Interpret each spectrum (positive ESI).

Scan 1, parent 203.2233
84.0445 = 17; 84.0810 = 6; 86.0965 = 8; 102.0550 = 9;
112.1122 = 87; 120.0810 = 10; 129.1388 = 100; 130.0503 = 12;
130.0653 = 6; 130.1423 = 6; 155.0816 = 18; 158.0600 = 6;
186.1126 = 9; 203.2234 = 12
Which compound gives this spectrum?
[M+H]+ of C10H26N4, probably Spermine, NCCCNCCCCNCCCN. Eluted at 73 s.

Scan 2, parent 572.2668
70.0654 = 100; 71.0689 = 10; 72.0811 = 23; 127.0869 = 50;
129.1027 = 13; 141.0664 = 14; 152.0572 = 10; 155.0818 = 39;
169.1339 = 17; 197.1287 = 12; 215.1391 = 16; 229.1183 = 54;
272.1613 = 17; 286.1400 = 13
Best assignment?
Small ions: 169.1339 C9H17N2O+, 155.0818 C7H11N2O2+, 141.0664 C6H9N2O2+, 129.1027 C6H13N2O+, 127.0869 C6H11N2O+, 72.0811 C4H10N+, 70.0654 C4H8N+. Possible markers: 70.0654 (proline immonium). Eluted at 47 s.

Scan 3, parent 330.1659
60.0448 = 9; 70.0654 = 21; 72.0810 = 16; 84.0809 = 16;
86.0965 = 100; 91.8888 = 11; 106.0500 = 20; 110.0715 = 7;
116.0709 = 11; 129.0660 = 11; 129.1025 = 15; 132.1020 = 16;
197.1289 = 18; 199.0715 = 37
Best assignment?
Ion formula probably C14H24N3O6+. Eluted at 109 s.
Annotated peaks: 60.0448: C2H6NO+; 70.0654: C4H8N+; 72.0810: C4H10N+; 84.0809: C5H10N+; 86.0965: C5H12N+; 106.0500: C3H8NO3+; 110.0715: C5H8N3+; 116.0709: C5H10NO2+; 129.0660: C5H9N2O2+; 129.1025: C6H13N2O+; 132.1020: C6H14NO2+; 197.1289: C10H17N2O2+; 199.0715: C8H11N2O4+

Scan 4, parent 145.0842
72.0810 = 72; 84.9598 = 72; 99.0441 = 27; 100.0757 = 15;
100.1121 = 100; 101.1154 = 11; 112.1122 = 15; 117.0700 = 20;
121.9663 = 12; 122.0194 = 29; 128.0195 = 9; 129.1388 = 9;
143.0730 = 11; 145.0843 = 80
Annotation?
Small ions: 100.0757 C5H10NO+, 99.0441 C5H7O2+, 72.0810 C4H10N+. Eluted at 100 s.

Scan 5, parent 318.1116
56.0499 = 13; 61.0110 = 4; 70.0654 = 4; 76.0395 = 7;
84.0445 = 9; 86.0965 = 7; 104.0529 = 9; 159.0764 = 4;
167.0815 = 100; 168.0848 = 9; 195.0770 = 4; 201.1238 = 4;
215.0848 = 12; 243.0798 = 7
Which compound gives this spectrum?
Likely formula C12H19N3O5S ([M+H]+, ion C12H20N3O5S+). Class: Carboxylic acids and derivatives. Eluted at 50 s.
Annotated peaks: 56.0499: C3H6N+; 61.0110: C2H5S+; 70.0654: C4H8N+; 76.0395: C2H6NO2+; 84.0445: C4H6NO+; 86.0965: C5H12N+; 104.0529: C4H10NS+; 167.0815: C8H11N2O2+; 195.0770: C9H11N2O3+; 215.0848: C9H15N2O2S+; 243.0798: C10H15N2O3S+

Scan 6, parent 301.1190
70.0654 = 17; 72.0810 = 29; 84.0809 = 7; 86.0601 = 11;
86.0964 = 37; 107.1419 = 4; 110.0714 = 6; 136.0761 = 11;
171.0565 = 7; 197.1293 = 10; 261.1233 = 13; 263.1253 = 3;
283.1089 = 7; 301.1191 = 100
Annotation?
Precursor loses H2O to 283.1089. Formula candidates: C16H17N2O4+ (score 0.65, explains 69%). Top candidate: [M+H]+ of C16H16N2O4. Under C16H17N2O4+: fragments: 283.1089 C16H15N2O3+, 136.0761 C8H10NO+, 86.0601 C4H8NO+, 84.0809 C5H10N+, 72.0810 C4H10N+, 70.0654 C4H8N+. Eluted at 98 s.

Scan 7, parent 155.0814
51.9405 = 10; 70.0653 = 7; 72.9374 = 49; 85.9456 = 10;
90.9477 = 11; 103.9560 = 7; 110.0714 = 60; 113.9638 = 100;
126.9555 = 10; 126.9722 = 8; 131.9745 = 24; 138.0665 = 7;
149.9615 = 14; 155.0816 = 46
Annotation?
Ion formula probably C7H11N2O2+. This scan alone may not settle the call. Some main peaks are unassigned, so the spectrum may be mixed. Eluted at 104 s.

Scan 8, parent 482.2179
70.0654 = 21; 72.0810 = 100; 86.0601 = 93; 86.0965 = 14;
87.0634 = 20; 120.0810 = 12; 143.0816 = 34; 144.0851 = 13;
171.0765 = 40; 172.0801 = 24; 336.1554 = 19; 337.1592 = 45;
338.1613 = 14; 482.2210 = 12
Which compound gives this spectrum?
Small ions: 171.0765 C7H11N2O3+, 143.0816 C6H11N2O2+, 120.0810 C8H10N+, 86.0965 C5H12N+, 86.0601 C4H8NO+, 72.0810 C4H10N+, 70.0654 C4H8N+. Possible markers: 70.0654 (proline immonium). Eluted at 97 s.

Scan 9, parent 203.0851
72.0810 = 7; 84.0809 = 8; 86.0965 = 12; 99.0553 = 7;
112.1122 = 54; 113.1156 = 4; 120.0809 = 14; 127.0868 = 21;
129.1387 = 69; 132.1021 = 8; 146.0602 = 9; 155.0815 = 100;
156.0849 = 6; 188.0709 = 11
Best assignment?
Ion formula probably C8H15N2O2S+. This spectrum alone may not be enough to confirm it. Eluted at 68 s.
Annotated peaks: 72.0810: C4H10N+; 84.0809: C5H10N+; 86.0965: C5H12N+; 99.0553: C4H7N2O+; 112.1122: C7H14N+; 120.0809: C8H10N+; 127.0868: C6H11N2O+; 132.1021: C6H14NO2+; 155.0815: C7H11N2O2+

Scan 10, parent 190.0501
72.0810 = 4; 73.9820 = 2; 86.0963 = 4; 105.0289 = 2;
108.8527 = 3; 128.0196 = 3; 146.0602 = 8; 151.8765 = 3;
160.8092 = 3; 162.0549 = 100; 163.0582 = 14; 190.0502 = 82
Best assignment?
[M+H]+ of C10H7NO3; best candidate, uncertain: Kynurenic acid, O=C(O)c1cc(=O)c2ccccc2[nH]1. Class: Quinolines and derivatives. Eluted at 92 s.
Structure candidates for C10H7NO3 [M+H]+, most likely first: Kynurenic acid, O=C(O)c1cc(=O)c2ccccc2[nH]1, p=54%; 8-hydroxy-2-quinolinecarboxylic acid, O=C(O)c1ccc2cccc(O)c2n1, p=5%; none of these, p=41%
Annotated peaks: 146.0602: C9H8NO+; 162.0549: C9H8NO2+; 190.0502: C10H8NO3+ (precursor)

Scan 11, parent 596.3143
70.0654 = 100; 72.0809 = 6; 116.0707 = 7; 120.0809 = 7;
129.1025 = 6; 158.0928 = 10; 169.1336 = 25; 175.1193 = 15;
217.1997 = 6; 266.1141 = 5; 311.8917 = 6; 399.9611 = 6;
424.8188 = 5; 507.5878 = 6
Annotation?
Small ions: 169.1336 C9H17N2O+, 129.1025 C6H13N2O+, 120.0809 C8H10N+, 116.0707 C5H10NO2+, 72.0809 C4H10N+, 70.0654 C4H8N+. Possible markers: 70.0654 (proline immonium). Formula candidates: C24H46N5O12+ (score 0.13, explains 66%). Eluted at 66 s.

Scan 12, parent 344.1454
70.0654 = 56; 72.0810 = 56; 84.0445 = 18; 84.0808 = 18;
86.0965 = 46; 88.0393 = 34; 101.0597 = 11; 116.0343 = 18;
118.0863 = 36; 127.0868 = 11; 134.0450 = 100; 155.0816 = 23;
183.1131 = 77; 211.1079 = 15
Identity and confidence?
Likely formula C14H21N3O7 ([M+H]+, ion C14H22N3O7+). Eluted at 39 s.
Annotated peaks: 70.0654: C4H8N+; 72.0810: C4H10N+; 84.0445: C4H6NO+; 84.0808: C5H10N+; 86.0965: C5H12N+; 88.0393: C3H6NO2+; 101.0597: C5H9O2+; 116.0343: C4H6NO3+; 118.0863: C5H12NO2+; 127.0868: C6H11N2O+; 134.0450: C4H8NO4+; 155.0816: C7H11N2O2+; 183.1131: C9H15N2O2+; 211.1079: C10H15N2O3+

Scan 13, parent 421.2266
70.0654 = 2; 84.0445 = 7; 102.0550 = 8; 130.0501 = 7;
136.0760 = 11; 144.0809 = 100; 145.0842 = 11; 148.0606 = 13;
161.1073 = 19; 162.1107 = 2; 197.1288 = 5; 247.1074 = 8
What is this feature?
Small ions: 161.1073 C10H13N2+, 144.0809 C10H10N+, 136.0760 C8H10NO+, 130.0501 C5H8NO3+, 102.0550 C4H8NO2+, 84.0445 C4H6NO+. Formula candidates: C21H33N4O3S+ (score 0.19, explains 90%). Eluted at 78 s.

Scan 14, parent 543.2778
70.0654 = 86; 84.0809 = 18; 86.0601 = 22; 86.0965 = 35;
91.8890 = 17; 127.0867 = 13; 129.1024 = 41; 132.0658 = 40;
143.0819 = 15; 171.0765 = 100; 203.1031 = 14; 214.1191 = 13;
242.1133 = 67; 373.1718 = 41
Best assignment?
Ion formula probably C23H39N6O9+. This scan alone may not settle the call. Eluted at 111 s.
Annotated peaks: 70.0654: C4H8N+; 84.0809: C5H10N+; 86.0601: C4H8NO+; 86.0965: C5H12N+; 127.0867: C6H11N2O+; 129.1024: C6H13N2O+; 132.0658: C5H10NO3+; 143.0819: C6H11N2O2+; 171.0765: C7H11N2O3+; 214.1191: C9H16N3O3+; 242.1133: C10H16N3O4+; 373.1718: C15H25N4O7+

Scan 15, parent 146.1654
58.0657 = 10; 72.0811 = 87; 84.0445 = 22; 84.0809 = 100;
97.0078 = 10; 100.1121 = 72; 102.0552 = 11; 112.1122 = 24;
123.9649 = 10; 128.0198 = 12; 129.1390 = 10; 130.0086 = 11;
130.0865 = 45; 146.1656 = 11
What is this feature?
The ion is C7H20N3+. Some main peaks are unassigned, so the spectrum may be mixed. Eluted at 101 s.

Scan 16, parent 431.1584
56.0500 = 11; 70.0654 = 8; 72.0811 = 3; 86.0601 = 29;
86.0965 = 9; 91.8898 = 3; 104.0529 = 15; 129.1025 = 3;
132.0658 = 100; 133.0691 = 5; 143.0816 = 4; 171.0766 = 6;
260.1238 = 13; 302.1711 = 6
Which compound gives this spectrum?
Small ions: 171.0766 C7H11N2O3+, 132.0658 C5H10NO3+, 86.0965 C5H12N+, 86.0601 C4H8NO+, 70.0654 C4H8N+, 56.0500 C3H6N+. Eluted at 84 s.

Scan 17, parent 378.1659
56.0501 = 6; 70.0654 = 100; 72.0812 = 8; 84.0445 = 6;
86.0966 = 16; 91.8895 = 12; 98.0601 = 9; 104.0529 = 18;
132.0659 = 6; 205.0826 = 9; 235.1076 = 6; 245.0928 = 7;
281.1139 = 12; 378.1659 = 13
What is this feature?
Ion formula probably C18H24N3O6+. Eluted at 111 s.
Annotated peaks: 56.0501: C3H6N+; 70.0654: C4H8N+; 72.0812: C4H10N+; 84.0445: C4H6NO+; 86.0966: C5H12N+; 98.0601: C5H8NO+; 132.0659: C5H10NO3+; 205.0826: C7H13N2O5+; 235.1076: C12H15N2O3+; 245.0928: C13H13N2O3+; 281.1139: C13H17N2O5+; 378.1659: C18H24N3O6+ (precursor)

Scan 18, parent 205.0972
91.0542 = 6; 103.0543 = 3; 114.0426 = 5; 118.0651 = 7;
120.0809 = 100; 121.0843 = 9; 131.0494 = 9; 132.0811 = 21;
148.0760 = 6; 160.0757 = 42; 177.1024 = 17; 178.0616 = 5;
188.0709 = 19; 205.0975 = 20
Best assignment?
[M+H]+ of C11H12N2O2; a weak lead is O=C1CNC(=O)C(Cc2ccccc2)N1 or something close to it. Class: Carboxylic acids and derivatives. Eluted at 88 s.
Structure candidates for C11H12N2O2 [M+H]+, most likely first: O=C1CNC(=O)C(Cc2ccccc2)N1, p=55%; none of these, p=45%
Annotated peaks: 91.0542: C7H7+; 118.0651: C8H8N+; 120.0809: C8H10N+; 131.0494: C9H7O+; 132.0811: C9H10N+; 148.0760: C9H10NO+; 160.0757: C10H10NO+; 177.1024: C10H13N2O+; 188.0709: C11H10NO2+; 205.0975: C11H13N2O2+ (precursor)

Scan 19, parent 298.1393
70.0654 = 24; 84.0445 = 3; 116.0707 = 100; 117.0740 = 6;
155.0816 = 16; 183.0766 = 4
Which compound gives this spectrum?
Likely formula C13H19N3O5 ([M+H]+, ion C13H20N3O5+). Eluted at 44 s.
Structure candidates for C13H19N3O5 [M+H]+, most likely first: CC(NC(=O)C1CCC(=O)N1)C(=O)N1CCCC1C(=O)O (in silico), p=22%; none of these, p=78%
Annotated peaks: 70.0654: C4H8N+; 116.0707: C5H10NO2+; 155.0816: C7H11N2O2+

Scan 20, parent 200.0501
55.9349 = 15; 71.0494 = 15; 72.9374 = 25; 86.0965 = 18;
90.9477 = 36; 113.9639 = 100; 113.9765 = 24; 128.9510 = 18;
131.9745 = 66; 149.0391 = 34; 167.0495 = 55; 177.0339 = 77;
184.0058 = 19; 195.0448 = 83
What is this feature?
Small ions: 71.0494 C4H7O+. Eluted at 72 s.

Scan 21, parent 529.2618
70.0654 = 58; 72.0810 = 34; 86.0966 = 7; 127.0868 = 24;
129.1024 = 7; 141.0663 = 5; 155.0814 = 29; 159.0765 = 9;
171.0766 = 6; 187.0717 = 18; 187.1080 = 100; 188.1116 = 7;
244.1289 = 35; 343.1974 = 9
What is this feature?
Likely formula C22H36N6O9 ([M+H]+, ion C22H37N6O9+). Eluted at 54 s.
Annotated peaks: 70.0654: C4H8N+; 72.0810: C4H10N+; 86.0966: C5H12N+; 127.0868: C6H11N2O+; 129.1024: C6H13N2O+; 141.0663: C6H9N2O2+; 155.0814: C7H11N2O2+; 159.0765: C6H11N2O3+; 171.0766: C7H11N2O3+; 187.0717: C7H11N2O4+; 187.1080: C8H15N2O3+; 244.1289: C10H18N3O4+

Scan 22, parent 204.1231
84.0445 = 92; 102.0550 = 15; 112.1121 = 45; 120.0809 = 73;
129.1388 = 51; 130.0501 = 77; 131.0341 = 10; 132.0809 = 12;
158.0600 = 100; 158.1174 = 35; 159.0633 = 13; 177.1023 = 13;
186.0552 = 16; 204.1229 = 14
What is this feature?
The ion is C9H18NO4+. Class: Carboxylic acids and derivatives. Eluted at 98 s.
Annotated peaks: 84.0445: C4H6NO+; 102.0550: C4H8NO2+; 112.1121: C7H14N+; 120.0809: C8H10N+; 130.0501: C5H8NO3+; 131.0341: C5H7O4+; 132.0809: C9H10N+; 158.1174: C8H16NO2+; 204.1229: C9H18NO4+ (precursor)

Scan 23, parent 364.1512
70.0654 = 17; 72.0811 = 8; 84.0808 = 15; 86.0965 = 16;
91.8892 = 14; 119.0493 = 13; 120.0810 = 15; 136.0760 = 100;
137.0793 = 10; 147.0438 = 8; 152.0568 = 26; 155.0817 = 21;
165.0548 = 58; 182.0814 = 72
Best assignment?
Ion formula probably C17H22N3O6+. Eluted at 100 s.
Annotated peaks: 70.0654: C4H8N+; 72.0811: C4H10N+; 84.0808: C5H10N+; 86.0965: C5H12N+; 119.0493: C8H7O+; 120.0810: C8H10N+; 136.0760: C8H10NO+; 147.0438: C9H7O2+; 155.0817: C7H11N2O2+; 165.0548: C9H9O3+; 182.0814: C9H12NO3+

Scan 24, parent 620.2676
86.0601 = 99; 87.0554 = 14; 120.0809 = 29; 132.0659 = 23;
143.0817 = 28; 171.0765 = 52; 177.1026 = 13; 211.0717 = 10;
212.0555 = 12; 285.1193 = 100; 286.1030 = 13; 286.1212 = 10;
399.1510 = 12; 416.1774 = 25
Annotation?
Small ions: 171.0765 C7H11N2O3+, 143.0817 C6H11N2O2+, 132.0659 C5H10NO3+, 120.0809 C8H10N+, 87.0554 C3H7N2O+, 86.0601 C4H8NO+. Possible markers: 120.0809 (phenylalanine immonium). Eluted at 62 s.

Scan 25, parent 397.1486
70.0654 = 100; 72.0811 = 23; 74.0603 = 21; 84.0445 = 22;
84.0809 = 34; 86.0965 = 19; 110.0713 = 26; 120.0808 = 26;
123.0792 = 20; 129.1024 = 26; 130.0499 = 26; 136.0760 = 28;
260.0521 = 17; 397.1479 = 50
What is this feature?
Likely formula C15H26N4O6 ([M+K]+, ion C15H26KN4O6+). Class: Carboxylic acids and derivatives. This ion alone may not settle the call. Eluted at 37 s.
Annotated peaks: 70.0654: C4H8N+; 72.0811: C4H10N+; 74.0603: C3H8NO+; 84.0445: C4H6NO+; 84.0809: C5H10N+; 86.0965: C5H12N+; 110.0713: C5H8N3+; 120.0808: C8H10N+; 123.0792: C6H9N3+•; 129.1024: C6H13N2O+; 130.0499: C5H8NO3+; 136.0760: C8H10NO+; 397.1479: C15H26KN4O6+ (precursor)

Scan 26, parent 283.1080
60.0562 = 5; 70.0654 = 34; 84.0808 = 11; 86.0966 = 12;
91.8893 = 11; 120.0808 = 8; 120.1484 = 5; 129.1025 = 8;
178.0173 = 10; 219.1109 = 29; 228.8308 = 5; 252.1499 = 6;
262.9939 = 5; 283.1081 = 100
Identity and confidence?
Ion formula probably C11H20N2NaO3S+. This ion alone may not settle the call. Eluted at 90 s.
Annotated peaks: 70.0654: C4H8N+; 84.0808: C5H10N+; 86.0966: C5H12N+; 120.0808: C8H10N+; 129.1025: C6H13N2O+; 219.1109: C10H16N2NaO2+; 283.1081: C11H20N2NaO3S+ (precursor)

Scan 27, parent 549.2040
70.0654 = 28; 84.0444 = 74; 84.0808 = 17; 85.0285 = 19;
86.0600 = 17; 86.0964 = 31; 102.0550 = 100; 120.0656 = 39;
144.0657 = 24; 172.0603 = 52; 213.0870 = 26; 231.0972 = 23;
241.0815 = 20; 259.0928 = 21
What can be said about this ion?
Small ions: 144.0657 C6H10NO3+, 120.0656 C4H10NO3+, 102.0550 C4H8NO2+, 86.0964 C5H12N+, 86.0600 C4H8NO+, 85.0285 C4H5O2+, 84.0808 C5H10N+, 84.0444 C4H6NO+, 70.0654 C4H8N+. Possible markers: 86.0964 (leucine or isoleucine immonium), 84.0808 (lysine or pipecolate immonium), 84.0444 (glutamate or glutamine fragment). Formula candidates: C21H33N4O13+ (score 0.23, explains 100%). Eluted at 33 s.

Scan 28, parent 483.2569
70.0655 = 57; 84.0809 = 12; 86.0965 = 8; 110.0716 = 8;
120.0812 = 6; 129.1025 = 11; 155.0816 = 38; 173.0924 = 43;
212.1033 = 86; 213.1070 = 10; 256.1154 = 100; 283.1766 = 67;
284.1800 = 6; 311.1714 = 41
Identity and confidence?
Small ions: 173.0924 C7H13N2O3+, 155.0816 C7H11N2O2+, 129.1025 C6H13N2O+, 120.0812 C8H10N+, 86.0965 C5H12N+, 84.0809 C5H10N+, 70.0655 C4H8N+. Possible markers: 70.0655 (proline immonium). Eluted at 59 s.

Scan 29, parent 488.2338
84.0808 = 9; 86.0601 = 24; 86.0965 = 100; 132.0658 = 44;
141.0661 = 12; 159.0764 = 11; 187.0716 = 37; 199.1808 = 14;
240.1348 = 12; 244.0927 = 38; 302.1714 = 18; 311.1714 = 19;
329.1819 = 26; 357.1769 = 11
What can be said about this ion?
Small ions: 159.0764 C6H11N2O3+, 141.0661 C6H9N2O2+, 132.0658 C5H10NO3+, 86.0965 C5H12N+, 86.0601 C4H8NO+, 84.0808 C5H10N+. Possible markers: 86.0965 (leucine or isoleucine immonium). Eluted at 99 s.

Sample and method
Organism: Clostridium sporogenes
Mass spectrometer: Q Exactive
Preparation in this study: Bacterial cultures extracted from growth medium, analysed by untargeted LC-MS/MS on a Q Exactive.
Time: 72 h
Material: bacterial culture
Treatment: no bile acids (control)
Strain: G000007625 | Clostridium sporogenes ATCC 15579
Data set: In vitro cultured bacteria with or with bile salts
